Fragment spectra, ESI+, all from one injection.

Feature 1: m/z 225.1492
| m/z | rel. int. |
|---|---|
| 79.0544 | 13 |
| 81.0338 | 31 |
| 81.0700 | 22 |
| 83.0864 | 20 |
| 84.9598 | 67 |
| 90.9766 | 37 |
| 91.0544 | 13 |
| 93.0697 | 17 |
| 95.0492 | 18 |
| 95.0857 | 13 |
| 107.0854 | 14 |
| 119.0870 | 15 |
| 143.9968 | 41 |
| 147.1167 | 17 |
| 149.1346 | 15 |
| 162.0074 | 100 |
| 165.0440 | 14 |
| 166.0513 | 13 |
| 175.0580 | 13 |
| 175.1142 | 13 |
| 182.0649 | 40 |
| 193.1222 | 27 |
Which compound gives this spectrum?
Neutral losses: CH4O to 193.1222. Composition C13H21O3+; not identified further. A better scan would help confirm this. Much of the strong signal is not assigned to this ion. tR 218 s.

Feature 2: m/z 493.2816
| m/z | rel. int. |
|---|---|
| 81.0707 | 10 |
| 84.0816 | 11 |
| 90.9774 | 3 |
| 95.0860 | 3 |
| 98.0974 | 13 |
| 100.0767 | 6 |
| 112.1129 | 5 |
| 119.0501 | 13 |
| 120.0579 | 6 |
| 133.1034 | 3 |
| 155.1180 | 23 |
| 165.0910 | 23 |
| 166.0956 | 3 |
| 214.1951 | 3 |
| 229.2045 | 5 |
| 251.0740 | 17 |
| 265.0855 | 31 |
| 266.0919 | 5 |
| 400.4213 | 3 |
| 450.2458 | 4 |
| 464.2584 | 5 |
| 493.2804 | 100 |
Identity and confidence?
Peaks explained: 265.0855 C17H13O3+, 165.0910 C10H13O2+, 155.1180 C8H15N2O+, 119.0501 C8H7O+. [M+H]+ of C28H36N4O4; a weak lead is O=C1C2c3cc(ccc3OC2c2ccc(O)cc2)C2CC(O)=NCCCN1CCCCNCCCN2 or something close to it. Class: 2-arylbenzofuran flavonoids. tR 219 s.
Structure candidates for C28H36N4O4 [M+H]+, most likely first: O=C1C2c3cc(ccc3OC2c2ccc(O)cc2)C2CC(O)=NCCCN1CCCCNCCCN2, p=37%; O=C1CC2NCCCCNCCCN(CCCN1)C(=O)C1c3cc2ccc3OC1c1ccc(O)cc1, p=8%; O=C1CC2NCCCNCCCCN(CCCN1)C(=O)C=Cc1ccc(O)c(c1)Oc1ccc2cc1, p=8%; O=C1CC2NCCCNCCCCN(CCCN1)C(=O)C1c3c(cccc32)OC1c1ccc(O)cc1, p=6%; not listed, p=41%

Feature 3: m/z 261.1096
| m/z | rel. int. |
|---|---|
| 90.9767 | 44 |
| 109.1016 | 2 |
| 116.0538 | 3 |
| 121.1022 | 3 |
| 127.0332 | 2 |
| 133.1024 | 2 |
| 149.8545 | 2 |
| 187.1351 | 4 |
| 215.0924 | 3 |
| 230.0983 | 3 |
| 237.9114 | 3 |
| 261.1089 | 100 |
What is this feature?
Likely inorganic or metal-containing ion. tR 220 s.

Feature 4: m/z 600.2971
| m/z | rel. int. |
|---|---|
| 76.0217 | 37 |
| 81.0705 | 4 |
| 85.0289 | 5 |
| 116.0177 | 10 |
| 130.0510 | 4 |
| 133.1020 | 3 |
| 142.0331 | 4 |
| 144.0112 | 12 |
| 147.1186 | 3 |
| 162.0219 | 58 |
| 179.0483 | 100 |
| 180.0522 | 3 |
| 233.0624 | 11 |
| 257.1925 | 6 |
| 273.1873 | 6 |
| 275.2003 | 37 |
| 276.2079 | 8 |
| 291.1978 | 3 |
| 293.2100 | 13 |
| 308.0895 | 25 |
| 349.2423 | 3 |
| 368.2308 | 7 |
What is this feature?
Assigned ions: 275.2003 C18H27O2+, 162.0219 C5H8NO3S+, 76.0217 C2H6NS+. Best ion formula, uncertain: C28H46N3O9S+. tR 220 s.

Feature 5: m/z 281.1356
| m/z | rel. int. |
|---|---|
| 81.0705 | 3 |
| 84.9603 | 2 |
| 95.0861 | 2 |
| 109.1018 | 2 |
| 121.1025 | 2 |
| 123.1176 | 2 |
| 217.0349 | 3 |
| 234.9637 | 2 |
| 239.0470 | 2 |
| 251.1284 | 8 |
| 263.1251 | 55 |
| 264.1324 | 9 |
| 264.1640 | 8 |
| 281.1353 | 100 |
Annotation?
Neutral losses: H2O to 263.1251. Peaks explained: 263.1251 C13H20NaO4+, 81.0705 C6H9+. Ion C13H22NaO5+, likely [M+Na]+ of C13H22O5; structure open. tR 223 s.

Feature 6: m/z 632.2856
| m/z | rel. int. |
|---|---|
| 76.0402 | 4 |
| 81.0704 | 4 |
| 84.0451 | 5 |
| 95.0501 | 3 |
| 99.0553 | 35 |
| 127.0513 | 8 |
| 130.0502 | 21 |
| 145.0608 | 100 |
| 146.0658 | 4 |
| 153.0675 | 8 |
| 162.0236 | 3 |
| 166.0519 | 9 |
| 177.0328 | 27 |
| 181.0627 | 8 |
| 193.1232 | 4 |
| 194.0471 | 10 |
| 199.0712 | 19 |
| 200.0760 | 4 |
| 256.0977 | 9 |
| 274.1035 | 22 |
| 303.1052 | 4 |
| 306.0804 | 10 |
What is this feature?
Main product ions: 145.0608 C5H9N2O3+, 99.0553 C4H7N2O+. Best ion formula, uncertain: C37H38N5O5+. tR 223 s.

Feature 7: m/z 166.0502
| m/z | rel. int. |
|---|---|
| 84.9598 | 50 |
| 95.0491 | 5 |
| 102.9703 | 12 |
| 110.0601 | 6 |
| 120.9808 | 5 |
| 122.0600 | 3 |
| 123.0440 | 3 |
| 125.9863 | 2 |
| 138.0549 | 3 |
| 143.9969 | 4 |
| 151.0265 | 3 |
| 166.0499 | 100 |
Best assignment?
Likely calcium adduct ion: CaC2H12N3O3+. tR 226 s.

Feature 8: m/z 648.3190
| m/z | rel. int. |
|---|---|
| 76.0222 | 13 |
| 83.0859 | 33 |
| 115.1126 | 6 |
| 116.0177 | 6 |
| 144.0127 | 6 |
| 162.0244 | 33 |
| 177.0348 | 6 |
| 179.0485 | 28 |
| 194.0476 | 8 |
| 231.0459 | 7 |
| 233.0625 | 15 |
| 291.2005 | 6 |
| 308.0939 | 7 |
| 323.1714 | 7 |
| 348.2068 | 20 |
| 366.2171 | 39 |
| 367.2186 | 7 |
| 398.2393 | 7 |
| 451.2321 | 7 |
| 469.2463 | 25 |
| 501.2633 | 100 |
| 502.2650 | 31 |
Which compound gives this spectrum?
Assigned ions: 501.2633 C24H41N2O7S+, 83.0859 C6H11+. Best ion formula, uncertain: C29H50N3O11S+. tR 228 s.

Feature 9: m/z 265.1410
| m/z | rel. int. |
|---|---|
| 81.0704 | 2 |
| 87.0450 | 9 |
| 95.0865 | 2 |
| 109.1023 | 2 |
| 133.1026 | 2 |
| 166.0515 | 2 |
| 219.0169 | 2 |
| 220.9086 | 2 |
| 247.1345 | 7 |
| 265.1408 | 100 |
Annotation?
Best ion formula, uncertain: C13H22NaO4+. A better scan would help confirm this. tR 232 s.

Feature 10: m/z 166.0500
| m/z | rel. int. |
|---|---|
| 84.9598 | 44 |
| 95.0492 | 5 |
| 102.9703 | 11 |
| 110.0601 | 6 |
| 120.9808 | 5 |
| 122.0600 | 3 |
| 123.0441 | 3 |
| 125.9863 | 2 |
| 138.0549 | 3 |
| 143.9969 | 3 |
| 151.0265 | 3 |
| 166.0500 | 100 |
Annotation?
Likely calcium adduct ion: CaC2H12N3O3+. tR 232 s.

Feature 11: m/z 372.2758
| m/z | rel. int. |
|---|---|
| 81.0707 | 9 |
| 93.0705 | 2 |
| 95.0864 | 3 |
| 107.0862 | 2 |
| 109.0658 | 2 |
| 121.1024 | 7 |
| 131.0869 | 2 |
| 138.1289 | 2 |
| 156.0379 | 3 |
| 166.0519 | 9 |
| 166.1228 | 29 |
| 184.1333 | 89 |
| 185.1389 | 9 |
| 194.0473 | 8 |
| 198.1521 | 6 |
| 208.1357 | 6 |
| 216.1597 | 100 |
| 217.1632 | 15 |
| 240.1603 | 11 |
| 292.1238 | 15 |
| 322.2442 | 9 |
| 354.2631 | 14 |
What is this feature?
Best ion formula, uncertain: C20H38NO5+. A better scan would help confirm this. tR 232 s.

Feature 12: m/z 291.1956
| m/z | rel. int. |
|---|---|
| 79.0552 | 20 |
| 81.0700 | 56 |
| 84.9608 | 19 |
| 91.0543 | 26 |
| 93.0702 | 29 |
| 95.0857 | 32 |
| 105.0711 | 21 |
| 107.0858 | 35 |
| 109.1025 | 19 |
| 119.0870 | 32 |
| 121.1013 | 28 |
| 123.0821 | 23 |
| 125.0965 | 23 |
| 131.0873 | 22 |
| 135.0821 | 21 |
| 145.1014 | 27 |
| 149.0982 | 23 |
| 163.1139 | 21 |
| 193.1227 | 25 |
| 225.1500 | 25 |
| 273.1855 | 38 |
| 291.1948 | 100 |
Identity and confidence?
Neutral losses: H2O to 273.1855. Main product ions: 273.1855 C18H25O2+, 81.0700 C6H9+. Composition C18H27O3+; not identified further. tR 235 s.

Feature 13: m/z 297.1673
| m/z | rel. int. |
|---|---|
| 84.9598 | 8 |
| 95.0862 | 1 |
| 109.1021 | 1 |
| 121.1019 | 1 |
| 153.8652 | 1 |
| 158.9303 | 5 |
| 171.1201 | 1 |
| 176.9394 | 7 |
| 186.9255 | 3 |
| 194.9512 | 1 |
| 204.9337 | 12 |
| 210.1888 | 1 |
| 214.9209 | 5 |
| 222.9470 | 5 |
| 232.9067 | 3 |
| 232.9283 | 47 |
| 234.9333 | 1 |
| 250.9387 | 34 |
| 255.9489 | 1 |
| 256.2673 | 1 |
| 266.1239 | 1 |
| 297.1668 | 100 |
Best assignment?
Likely inorganic or metal-containing ion. tR 235 s.

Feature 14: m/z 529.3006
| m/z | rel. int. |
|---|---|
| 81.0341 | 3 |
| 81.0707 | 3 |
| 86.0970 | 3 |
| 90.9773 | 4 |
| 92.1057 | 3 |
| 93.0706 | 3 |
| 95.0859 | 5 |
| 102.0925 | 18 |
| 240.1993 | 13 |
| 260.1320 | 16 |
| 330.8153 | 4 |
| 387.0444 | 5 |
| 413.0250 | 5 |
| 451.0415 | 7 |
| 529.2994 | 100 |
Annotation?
Small ions: 95.0859 C7H11+, 93.0706 C7H9+, 86.0970 C5H12N+, 81.0707 C6H9+, 81.0341 C5H5O+. Often a marker: 86.0970 (leucine or isoleucine immonium); isomers are possible. tR 236 s.

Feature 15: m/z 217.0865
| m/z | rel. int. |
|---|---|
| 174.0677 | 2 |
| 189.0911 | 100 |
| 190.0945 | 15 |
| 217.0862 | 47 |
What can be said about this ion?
Neutral losses: CO to 189.0911. Best ion formula, uncertain: C13H13O3+. tR 237 s.

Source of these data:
Organism: Zea mays with Bacillus subtilis
MS platform: Q-Exactive
Preparation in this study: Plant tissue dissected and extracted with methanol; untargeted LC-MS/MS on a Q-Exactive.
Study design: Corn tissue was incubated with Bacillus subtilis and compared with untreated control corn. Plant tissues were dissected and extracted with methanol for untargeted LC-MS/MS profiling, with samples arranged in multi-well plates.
Material: corn plant tissue
Extract: methanol
Treatment: Bacillus subtilis inoculation
Title: Corn-Bacillus Interaction V
